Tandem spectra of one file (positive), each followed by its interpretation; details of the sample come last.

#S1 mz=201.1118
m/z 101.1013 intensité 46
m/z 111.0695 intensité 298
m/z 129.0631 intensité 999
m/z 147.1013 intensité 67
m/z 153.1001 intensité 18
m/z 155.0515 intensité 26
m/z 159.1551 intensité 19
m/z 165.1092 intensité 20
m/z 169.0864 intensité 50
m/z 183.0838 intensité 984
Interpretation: Tentative composition C10H17O4+. This scan alone may not settle the call. Some main peaks are unassigned, so the spectrum may be mixed. Observed at 6.7 min.

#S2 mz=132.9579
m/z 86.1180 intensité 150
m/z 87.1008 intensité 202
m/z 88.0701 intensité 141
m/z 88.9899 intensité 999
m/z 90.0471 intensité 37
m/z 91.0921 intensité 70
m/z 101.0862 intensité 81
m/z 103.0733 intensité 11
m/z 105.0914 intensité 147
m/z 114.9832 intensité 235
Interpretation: Likely inorganic or metal-containing ion. This scan alone may not settle the call. Observed at 6.7 min.

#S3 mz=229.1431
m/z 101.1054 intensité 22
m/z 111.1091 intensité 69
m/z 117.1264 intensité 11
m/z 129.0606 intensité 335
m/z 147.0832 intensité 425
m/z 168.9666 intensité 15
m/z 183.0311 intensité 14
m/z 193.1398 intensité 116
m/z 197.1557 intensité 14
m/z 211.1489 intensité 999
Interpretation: Tentative composition C12H21O4+. This scan alone may not settle the call. Some main peaks are unassigned, so the spectrum may be mixed. Observed at 6.7 min.

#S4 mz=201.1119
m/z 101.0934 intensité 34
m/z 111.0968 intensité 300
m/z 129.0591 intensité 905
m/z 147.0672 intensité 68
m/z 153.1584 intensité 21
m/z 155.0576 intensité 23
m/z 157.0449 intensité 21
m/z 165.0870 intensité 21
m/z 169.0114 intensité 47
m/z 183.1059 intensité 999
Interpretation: Tentative composition C10H17O4+. This scan alone may not settle the call. Some main peaks are unassigned, so the spectrum may be mixed. Observed at 6.7 min.

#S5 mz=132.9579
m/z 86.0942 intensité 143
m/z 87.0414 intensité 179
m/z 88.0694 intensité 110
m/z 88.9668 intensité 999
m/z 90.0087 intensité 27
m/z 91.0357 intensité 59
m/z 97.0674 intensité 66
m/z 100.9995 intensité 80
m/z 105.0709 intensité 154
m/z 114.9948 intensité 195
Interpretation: Likely inorganic or metal-containing ion. This scan alone may not settle the call. Observed at 6.7 min.

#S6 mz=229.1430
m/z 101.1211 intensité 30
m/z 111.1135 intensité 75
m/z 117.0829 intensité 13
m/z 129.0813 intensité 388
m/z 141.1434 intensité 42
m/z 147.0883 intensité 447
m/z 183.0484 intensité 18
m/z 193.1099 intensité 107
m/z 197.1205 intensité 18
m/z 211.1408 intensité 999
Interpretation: Tentative composition C12H21O4+. This scan alone may not settle the call. Some main peaks are unassigned, so the spectrum may be mixed. Observed at 6.7 min.

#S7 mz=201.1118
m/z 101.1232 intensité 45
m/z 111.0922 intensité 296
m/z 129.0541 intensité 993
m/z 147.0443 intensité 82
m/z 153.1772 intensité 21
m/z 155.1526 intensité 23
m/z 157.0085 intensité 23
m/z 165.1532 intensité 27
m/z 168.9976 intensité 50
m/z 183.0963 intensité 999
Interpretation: Tentative composition C10H17O4+. This scan alone may not settle the call. Some main peaks are unassigned, so the spectrum may be mixed. Observed at 6.7 min.

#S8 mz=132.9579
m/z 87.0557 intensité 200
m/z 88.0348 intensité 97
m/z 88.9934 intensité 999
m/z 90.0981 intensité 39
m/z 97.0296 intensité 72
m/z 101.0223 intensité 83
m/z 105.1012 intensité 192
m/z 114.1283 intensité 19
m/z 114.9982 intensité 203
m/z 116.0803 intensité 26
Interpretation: Likely inorganic or metal-containing ion. This scan alone may not settle the call. Observed at 6.7 min.

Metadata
Sample origin: Homo sapiens
Acquired on: LTQ Orbitrap Velos (Thermo Scientific)
Preparation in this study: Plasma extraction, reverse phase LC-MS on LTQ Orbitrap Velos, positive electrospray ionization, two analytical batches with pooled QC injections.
This injection: material: maternal plasma
Study: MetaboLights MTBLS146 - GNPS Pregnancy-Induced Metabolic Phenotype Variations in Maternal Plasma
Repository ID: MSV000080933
